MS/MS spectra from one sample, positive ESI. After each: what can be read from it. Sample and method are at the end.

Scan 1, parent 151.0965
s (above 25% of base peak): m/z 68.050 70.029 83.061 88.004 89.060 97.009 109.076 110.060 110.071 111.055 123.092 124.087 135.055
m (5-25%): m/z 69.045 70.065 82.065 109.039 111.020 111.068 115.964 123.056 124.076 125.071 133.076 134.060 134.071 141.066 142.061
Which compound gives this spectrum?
Neutral losses: HCN to 124.087. Formula: undetermined. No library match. It comes off at 11.7 min.

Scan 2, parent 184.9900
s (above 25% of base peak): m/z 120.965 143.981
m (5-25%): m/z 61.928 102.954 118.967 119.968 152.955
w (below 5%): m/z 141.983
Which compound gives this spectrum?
Likely inorganic or metal-containing ion. Estimated probability 0.80. It comes off at 11.7 min.

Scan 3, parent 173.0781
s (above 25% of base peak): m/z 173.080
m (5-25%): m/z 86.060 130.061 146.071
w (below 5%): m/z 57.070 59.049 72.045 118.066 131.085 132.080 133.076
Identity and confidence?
Ion formula probably C6H14NaO4+. This ion alone may not settle the call. It comes off at 11.7 min.

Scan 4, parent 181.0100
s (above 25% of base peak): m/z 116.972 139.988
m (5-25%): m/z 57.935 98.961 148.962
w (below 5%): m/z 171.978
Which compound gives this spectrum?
Likely inorganic or metal-containing ion. Estimated probability 0.80. It comes off at 11.0 min.

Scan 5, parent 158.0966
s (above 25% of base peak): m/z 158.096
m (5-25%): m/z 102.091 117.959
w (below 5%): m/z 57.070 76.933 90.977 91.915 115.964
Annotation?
Likely inorganic or metal-containing ion. This scan alone may not settle the call. Estimated probability 0.78. It comes off at 11.7 min.

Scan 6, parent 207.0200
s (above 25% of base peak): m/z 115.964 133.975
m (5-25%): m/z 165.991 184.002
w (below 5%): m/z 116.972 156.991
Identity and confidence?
Likely inorganic or metal-containing ion. This scan alone may not settle the call. Estimated probability 0.78. It comes off at 11.6 min.

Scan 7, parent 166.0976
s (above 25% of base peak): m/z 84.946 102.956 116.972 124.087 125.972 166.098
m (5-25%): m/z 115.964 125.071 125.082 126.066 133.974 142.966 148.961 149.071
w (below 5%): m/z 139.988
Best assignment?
C8H12N3O+; most likely C8H11N3O as [M+H]+. No structure assigned. It comes off at 11.6 min.

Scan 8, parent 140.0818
s (above 25% of base peak): m/z 116.972 140.082 [precursor]
m (5-25%): m/z 56.050 [C3H6N+ (loss of C3H4N2O)] 57.935 97.076 [C5H9N2+ (loss of HNCO)] 98.060 [C5H8NO+ (loss of CH2N2)] 98.071 [C4H8N3+ (loss of C2H2O)] 99.055 [C4H7N2O+ (loss of C2H3N)] 123.055 [C6H7N2O+ (loss of NH3)]
w (below 5%): m/z 57.045 [C2H5N2+ (loss of C4H5NO)] 58.029 [C2H4NO+ (loss of C4H6N2)] 59.061 [C2H7N2+ (loss of C4H3NO)] 69.045 [C3H5N2+ (loss of C3H5NO)] 70.065 [C4H8N+ (loss of C2H2N2O)] 84.044 [C4H6NO+ (loss of C2H4N2)] 95.060 [C5H7N2+ (loss of CH3NO)] 98.096 98.961 98.984 99.092 100.051 [C3H6N3O+ (loss of C3H4)] 111.055 [C5H7N2O+ (loss of CH3N)] 112.050 [C4H6N3O+ (loss of C2H4)] 112.076 121.076 122.071 [C6H8N3+ (loss of H2O)] 122.097 124.040
What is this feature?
C6H10N3O+; most likely C6H9N3O as [M+H]+. No structure assigned. Estimated probability 0.83. It comes off at 11.7 min.

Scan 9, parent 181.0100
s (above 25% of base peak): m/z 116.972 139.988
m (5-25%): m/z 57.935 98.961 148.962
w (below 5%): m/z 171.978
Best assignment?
Likely inorganic or metal-containing ion. Estimated probability 0.80. It comes off at 11.5 min.

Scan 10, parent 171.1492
s (above 25% of base peak): m/z 72.045 [C3H6NO+ (loss of C6H13N)] 89.071 [C3H9N2O+ (loss of C6H10)] 171.149 [precursor]
m (5-25%): m/z 57.070 [C4H9+] 69.070 [C5H9+] 72.937 83.086 [C6H11+ (loss of C3H8N2O)] 116.972 147.969
w (below 5%): m/z 70.900
Annotation?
[M+H]+ of C9H18N2O; best candidate, uncertain: 3-Cyclohexyl-1,1-dimethylurea, CN(C)C(=O)NC1CCCCC1. Estimated probability 0.58. It comes off at 11.6 min.
Candidates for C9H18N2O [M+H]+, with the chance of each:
  0.58 3-Cyclohexyl-1,1-dimethylurea, CN(C)C(=O)NC1CCCCC1
  0.42 something else

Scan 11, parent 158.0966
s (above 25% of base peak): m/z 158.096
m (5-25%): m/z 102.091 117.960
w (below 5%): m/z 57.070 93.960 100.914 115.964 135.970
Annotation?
Likely inorganic or metal-containing ion. This scan alone may not settle the call. Estimated probability 0.77. It comes off at 11.2 min.

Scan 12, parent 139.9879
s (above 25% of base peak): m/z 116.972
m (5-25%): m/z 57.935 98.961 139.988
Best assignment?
Likely inorganic or metal-containing ion. Estimated probability 0.80. It comes off at 10.7 min.

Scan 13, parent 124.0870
s (above 25% of base peak): m/z 124.087 [precursor]
m (5-25%): m/z 83.060 [C4H7N2+ (loss of C2H3N)] 84.044
w (below 5%): m/z 55.998 82.066 [C5H8N+ (loss of CH2N2)] 84.056 [C3H6N3+ (loss of C3H4)] 107.060 [C6H7N2+ (loss of NH3)]
What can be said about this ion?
Ion formula C6H10N3+; adduct and structure open. Class: Diazines. Estimated probability 1.00. It comes off at 11.6 min.

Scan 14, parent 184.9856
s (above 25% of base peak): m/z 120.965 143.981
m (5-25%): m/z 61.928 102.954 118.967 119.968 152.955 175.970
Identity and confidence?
Likely inorganic or metal-containing ion. Estimated probability 0.80. It comes off at 11.2 min.

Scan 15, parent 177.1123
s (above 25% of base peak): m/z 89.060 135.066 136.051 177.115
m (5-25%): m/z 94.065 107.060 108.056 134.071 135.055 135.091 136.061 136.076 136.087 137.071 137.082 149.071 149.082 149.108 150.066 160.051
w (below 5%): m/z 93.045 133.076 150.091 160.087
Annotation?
Ion formula C8H17O4+; adduct and structure open. It comes off at 11.7 min.

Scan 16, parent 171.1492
s (above 25% of base peak): m/z 72.045 [C3H6NO+ (loss of C6H13N)] 89.071 [C3H9N2O+ (loss of C6H10)] 171.149 [precursor]
m (5-25%): m/z 72.937 83.086 [C6H11+ (loss of C3H8N2O)] 90.948 99.948 116.972
w (below 5%): m/z 88.932 106.942 147.969
What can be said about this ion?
[M+H]+ of C9H18N2O; best candidate, uncertain: 3-Cyclohexyl-1,1-dimethylurea, CN(C)C(=O)NC1CCCCC1. Estimated probability 0.58. It comes off at 11.1 min.
Candidates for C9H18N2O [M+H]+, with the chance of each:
  0.58 3-Cyclohexyl-1,1-dimethylurea, CN(C)C(=O)NC1CCCCC1
  0.42 something else

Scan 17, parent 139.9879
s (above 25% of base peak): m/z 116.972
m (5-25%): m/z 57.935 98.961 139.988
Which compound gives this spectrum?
Likely inorganic or metal-containing ion. Estimated probability 0.80. It comes off at 11.2 min.

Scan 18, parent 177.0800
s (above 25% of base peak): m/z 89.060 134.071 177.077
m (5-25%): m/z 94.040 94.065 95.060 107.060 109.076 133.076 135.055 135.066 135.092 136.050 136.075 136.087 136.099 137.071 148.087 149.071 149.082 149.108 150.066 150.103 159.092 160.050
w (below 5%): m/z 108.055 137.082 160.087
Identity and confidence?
Formula: undetermined. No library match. It comes off at 11.7 min.

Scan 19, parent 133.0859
s (above 25% of base peak): m/z 89.002 89.060 [C4H9O2+ (loss of C2H4O)]
m (5-25%): m/z 90.001 98.007 117.960 133.086 [precursor]
Best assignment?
Likely Paraldehyde, CC1OC(C)OC(C)O1 (C6H12O3, [M+H]+). Estimated probability 0.71. It comes off at 11.7 min.
Candidates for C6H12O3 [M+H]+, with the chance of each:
  0.71 Paraldehyde, CC1OC(C)OC(C)O1
  0.08 9-Crown-3, C1COCCOCCO1
  0.21 something else

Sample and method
Source given for the study: C57BL/6N
MS platform: Q Exactive
Sample metadata: latitude and longitude as deposited: 42.06 N, 87.67 W; method: C18 reverse phase, positive mode, Q Exactive; material: drinking water; extract: methanol-water (1:1); time: necropsy
Study: ONR Primary - Stool
